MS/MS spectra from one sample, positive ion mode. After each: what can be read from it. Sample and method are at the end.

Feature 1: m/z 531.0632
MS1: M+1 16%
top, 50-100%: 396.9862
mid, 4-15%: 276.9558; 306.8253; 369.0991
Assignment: Likely inorganic or metal-containing ion. RT 1010 s. CE 35.

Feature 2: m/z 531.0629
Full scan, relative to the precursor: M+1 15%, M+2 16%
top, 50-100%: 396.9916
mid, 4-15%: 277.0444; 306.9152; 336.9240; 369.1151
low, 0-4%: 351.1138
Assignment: Likely inorganic or metal-containing ion. A better scan would help confirm this. RT 1012 s. CE 35.

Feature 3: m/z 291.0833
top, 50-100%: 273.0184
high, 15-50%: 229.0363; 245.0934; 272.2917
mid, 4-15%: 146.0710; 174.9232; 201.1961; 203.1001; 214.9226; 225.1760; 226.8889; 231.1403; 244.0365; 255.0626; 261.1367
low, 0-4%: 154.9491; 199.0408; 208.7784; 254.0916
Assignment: Neutral losses: 2 H2O to 255.0626. Small ions: 146.0710 C8H8N3+. Formula: undetermined. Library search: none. RT 1026 s. CE 35.

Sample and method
Listed for the study as a whole: Petroselinum crispum, blank sample
Acquired on: LTQ-FT (Thermo Fisher Scientific)
This injection: tissue: shoot; organism: Petroselinum crispum; cultivar: Paramount
Data set: LC-MS analysis of parsley
